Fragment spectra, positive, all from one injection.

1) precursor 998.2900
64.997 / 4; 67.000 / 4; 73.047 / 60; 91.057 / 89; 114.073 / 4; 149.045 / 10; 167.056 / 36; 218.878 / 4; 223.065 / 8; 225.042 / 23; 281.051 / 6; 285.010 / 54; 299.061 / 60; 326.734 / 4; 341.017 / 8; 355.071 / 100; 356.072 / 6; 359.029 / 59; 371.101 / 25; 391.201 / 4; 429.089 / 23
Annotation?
Likely siloxane background ion. It comes off at 260 s.

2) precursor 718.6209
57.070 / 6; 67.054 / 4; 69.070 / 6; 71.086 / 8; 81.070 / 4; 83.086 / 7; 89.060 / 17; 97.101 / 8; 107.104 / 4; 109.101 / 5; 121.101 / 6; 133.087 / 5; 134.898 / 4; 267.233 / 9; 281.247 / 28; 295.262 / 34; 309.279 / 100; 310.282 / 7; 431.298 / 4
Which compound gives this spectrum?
Candidate ion formulas, none certain: C41H84NO8+ (86% of fragment height). If C41H84NO8+: fragments: 309.279 C20H37O2+, 295.262 C19H35O2+, 281.247 C18H33O2+, 267.233 C17H31O2+, 121.101 C9H13+, 109.101 C8H13+, 97.101 C7H13+, 83.086 C6H11+, 81.070 C6H9+, 71.086 C5H11+, 69.070 C5H9+, 67.054 C5H7+, 57.070 C4H9+. It comes off at 257 s.

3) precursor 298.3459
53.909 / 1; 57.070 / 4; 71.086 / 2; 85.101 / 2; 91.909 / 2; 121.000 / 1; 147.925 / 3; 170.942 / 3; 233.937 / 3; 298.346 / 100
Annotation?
Tentative composition C20H44N+. It comes off at 253 s.

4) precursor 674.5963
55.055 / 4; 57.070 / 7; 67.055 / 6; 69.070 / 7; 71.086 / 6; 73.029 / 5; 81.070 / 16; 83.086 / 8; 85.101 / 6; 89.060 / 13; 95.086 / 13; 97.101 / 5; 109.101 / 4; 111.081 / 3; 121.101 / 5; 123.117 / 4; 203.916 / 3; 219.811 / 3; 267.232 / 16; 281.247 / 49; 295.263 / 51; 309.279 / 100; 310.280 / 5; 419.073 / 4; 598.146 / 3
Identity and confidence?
Candidate ion formulas, none certain: C39H80NO7+ (97% of fragment height). Small ions: 121.101 C9H13+, 97.101 C7H13+, 95.086 C7H11+, 89.060 C4H9O2+, 85.101 C6H13+, 83.086 C6H11+, 81.070 C6H9+, 71.086 C5H11+, 69.070 C5H9+, 67.055 C5H7+, 57.070 C4H9+. It comes off at 260 s.

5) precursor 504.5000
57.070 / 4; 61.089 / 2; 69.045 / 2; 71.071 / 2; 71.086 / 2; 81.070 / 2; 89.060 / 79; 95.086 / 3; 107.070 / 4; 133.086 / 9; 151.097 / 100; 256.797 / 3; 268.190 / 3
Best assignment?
Ion C30H66NO4+, likely [M+NH4]+ of C30H62O4; structure open. It comes off at 257 s.
Candidates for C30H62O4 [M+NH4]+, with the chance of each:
- 2-[2-(2-tetracosoxyethoxy)ethoxy]ethanol, CCCCCCCCCCCCCCCCCCCCCCCCOCCOCCOCCO: 0.45
- 1-[2-[2-(2-dodecoxyethoxy)ethoxy]ethoxy]dodecane, CCCCCCCCCCCCOCCOCCOCCOCCCCCCCCCCCC: 0.17
- none of these: 0.38
Peak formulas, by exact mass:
- 57.070 = C4H9+
- 151.097 = C6H15O4+

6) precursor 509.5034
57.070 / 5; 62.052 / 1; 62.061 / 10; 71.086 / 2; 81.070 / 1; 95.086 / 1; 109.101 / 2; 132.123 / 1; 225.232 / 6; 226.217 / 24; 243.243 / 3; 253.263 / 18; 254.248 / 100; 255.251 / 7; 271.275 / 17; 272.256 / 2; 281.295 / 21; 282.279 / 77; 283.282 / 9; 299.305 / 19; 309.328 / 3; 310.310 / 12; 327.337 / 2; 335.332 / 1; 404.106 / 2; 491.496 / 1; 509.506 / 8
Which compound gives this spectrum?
[M+H]+ of C32H64N2O2; a weak lead is N-[2-(tetradecanoylamino)ethyl]hexadecanamide, CCCCCCCCCCCCCCCC(=O)NCCNC(=O)CCCCCCCCCCCCC or something close to it. It comes off at 254 s.
Candidates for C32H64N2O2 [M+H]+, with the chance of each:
- N-[2-(tetradecanoylamino)ethyl]hexadecanamide, CCCCCCCCCCCCCCCC(=O)NCCNC(=O)CCCCCCCCCCCCC: 0.34
- none of these: 0.66
Peak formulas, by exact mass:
- 57.070 = C4H9+
- 62.061 = C2H8NO+
- 225.232 = C14H29N2+
- 226.217 = C14H28NO+
- 253.263 = C16H33N2+
- 254.248 = C16H32NO+
- 271.275 = C16H35N2O+
- 281.295 = C18H37N2+
- 282.279 = C18H36NO+
- 299.305 = C18H39N2O+
- 310.310 = C20H40NO+
- 509.506 = precursor

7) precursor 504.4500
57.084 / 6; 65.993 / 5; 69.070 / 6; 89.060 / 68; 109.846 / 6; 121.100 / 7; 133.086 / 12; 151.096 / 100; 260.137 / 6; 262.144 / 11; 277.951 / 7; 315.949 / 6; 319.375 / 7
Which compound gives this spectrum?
Small ions: 133.086 C6H13O3+, 89.060 C4H9O2+, 69.070 C5H9+. Often a marker: 89.060 (polyethylene glycol unit); isomers are possible. It comes off at 255 s.

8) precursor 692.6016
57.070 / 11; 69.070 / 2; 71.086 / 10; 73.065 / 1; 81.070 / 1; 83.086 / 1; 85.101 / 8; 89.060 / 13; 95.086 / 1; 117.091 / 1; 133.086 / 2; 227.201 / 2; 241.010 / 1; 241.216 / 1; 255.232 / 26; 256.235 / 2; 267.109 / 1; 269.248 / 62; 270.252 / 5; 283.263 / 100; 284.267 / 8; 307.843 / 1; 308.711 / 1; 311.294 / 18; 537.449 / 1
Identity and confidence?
Candidate ion formulas, none certain: C39H82NO8+ (87% of fragment height). If C39H82NO8+: peaks explained: 311.294 C20H39O2+, 283.263 C18H35O2+, 269.248 C17H33O2+, 255.232 C16H31O2+, 85.101 C6H13+, 71.086 C5H11+, 57.070 C4H9+. It comes off at 255 s.

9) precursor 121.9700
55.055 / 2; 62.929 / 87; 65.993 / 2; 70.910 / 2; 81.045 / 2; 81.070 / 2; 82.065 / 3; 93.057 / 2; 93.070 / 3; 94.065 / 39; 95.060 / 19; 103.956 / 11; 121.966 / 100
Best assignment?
Likely inorganic or metal-containing ion. It comes off at 255 s.

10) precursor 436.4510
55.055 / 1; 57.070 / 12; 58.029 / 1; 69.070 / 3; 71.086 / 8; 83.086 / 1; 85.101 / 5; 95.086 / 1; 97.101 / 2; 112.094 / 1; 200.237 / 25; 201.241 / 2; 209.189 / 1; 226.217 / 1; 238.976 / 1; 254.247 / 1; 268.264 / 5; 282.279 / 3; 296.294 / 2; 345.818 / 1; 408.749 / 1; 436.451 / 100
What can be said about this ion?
Tentative composition C29H58NO+. It comes off at 261 s.
Peak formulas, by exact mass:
- 57.070 = C4H9+
- 69.070 = C5H9+
- 71.086 = C5H11+
- 85.101 = C6H13+
- 97.101 = C7H13+
- 200.237 = C13H30N+
- 268.264 = C17H34NO+
- 282.279 = C18H36NO+
- 296.294 = C19H38NO+
- 436.451 = precursor

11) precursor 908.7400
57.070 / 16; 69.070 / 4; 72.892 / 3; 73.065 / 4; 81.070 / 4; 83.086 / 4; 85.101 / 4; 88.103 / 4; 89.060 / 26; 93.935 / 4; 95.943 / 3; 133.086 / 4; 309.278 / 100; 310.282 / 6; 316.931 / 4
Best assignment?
Small ions: 89.060 C4H9O2+, 57.070 C4H9+. Often a marker: 89.060 (polyethylene glycol unit); isomers are possible. It comes off at 261 s.

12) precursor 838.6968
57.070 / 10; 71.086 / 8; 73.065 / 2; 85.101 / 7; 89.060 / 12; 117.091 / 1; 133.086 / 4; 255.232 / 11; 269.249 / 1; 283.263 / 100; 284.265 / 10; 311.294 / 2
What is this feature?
Small ions: 89.060 C4H9O2+, 85.101 C6H13+, 71.086 C5H11+, 57.070 C4H9+. It comes off at 261 s.

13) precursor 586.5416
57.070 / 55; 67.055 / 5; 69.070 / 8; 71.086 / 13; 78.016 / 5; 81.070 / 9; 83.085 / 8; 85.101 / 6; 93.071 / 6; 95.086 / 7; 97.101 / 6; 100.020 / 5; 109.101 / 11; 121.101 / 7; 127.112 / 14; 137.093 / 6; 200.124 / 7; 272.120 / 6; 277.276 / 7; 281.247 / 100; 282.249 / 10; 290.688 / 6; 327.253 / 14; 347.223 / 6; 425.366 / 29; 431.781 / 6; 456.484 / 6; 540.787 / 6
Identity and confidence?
Candidate ion formulas, none certain: C35H72NO5+ (69% of fragment height). Top candidate: [M+NH4]+ of C35H68O5. If C35H72NO5+: fragments: 281.247 C18H33O2+, 127.112 C8H15O+, 121.101 C9H13+, 109.101 C8H13+, 97.101 C7H13+, 95.086 C7H11+, 93.071 C7H9+, 85.101 C6H13+, 83.085 C6H11+, 81.070 C6H9+, 71.086 C5H11+, 69.070 C5H9+, 67.055 C5H7+, 57.070 C4H9+. It comes off at 256 s.

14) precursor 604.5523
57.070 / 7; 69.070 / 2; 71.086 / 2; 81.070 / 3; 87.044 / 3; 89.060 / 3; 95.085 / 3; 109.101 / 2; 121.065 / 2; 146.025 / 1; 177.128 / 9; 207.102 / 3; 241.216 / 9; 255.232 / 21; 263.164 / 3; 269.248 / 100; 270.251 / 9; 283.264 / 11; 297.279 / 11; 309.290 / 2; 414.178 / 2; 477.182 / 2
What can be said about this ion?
Candidate ion formulas, none certain: C35H74NO6+ (87% of fragment height). Top candidate: [M+NH4]+ of C35H70O6. If C35H74NO6+: assigned ions: 297.279 C19H37O2+, 283.264 C18H35O2+, 269.248 C17H33O2+, 255.232 C16H31O2+, 241.216 C15H29O2+, 177.128 C12H17O+, 57.070 C4H9+. It comes off at 258 s.

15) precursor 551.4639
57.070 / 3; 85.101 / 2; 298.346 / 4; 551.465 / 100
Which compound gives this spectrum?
Tentative composition C30H59N6O3+. It comes off at 253 s.
Candidates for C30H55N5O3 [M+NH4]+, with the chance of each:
- CCCCCCCCCCCCNCC(O)CCCCCCCCCn1c(=O)c2c(ncn2C)n(C)c1=O: 0.11
- none of these: 0.89
Peak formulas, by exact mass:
- 57.070 = C4H9+
- 85.101 = C6H13+
- 298.346 = C20H44N+
- 551.465 = precursor

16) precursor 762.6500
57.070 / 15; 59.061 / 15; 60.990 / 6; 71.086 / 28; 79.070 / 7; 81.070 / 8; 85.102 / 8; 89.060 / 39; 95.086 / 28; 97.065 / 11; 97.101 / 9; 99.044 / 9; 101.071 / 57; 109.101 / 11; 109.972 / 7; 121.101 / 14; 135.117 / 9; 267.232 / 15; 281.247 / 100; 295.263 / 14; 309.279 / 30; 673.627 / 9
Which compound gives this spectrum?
Small ions: 135.117 C10H15+, 121.101 C9H13+, 109.101 C8H13+, 101.071 C4H9N2O+, 99.044 C5H7O2+, 97.101 C7H13+, 95.086 C7H11+, 89.060 C4H9O2+, 85.102 C6H13+, 81.070 C6H9+, 71.086 C5H11+, 59.061 C2H7N2+, 57.070 C4H9+. Often a marker: 89.060 (polyethylene glycol unit); isomers are possible. It comes off at 256 s.

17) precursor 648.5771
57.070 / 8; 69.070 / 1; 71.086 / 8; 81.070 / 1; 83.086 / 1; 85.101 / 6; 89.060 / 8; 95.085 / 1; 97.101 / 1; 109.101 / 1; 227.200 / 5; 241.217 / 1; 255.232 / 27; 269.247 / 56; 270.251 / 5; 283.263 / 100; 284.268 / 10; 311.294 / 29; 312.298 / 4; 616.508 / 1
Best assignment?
Candidate ion formulas, none certain: C37H78NO7+ (86% of fragment height). Top candidate: [M+NH4]+ of C37H74O7. If C37H78NO7+: peaks explained: 311.294 C20H39O2+, 283.263 C18H35O2+, 269.247 C17H33O2+, 255.232 C16H31O2+, 227.200 C14H27O2+, 85.101 C6H13+, 71.086 C5H11+, 57.070 C4H9+. It comes off at 260 s.

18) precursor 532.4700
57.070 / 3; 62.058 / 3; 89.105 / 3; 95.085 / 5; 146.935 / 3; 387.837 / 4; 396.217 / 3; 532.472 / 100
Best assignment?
The ion is C32H63NNaO3+. This ion alone may not settle the call. It comes off at 257 s.

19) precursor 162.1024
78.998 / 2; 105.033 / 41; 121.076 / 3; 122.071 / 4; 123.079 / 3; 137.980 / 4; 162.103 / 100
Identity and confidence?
The ion is C9H12N3+. This scan alone may not settle the call. It comes off at 260 s.

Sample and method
Instrument: Q Exactive
Study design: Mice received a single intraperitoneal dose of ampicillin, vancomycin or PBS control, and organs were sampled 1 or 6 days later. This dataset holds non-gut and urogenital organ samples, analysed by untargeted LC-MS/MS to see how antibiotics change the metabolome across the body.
Run type: blank
Title: ABX 3D Mouse Plates 22-28
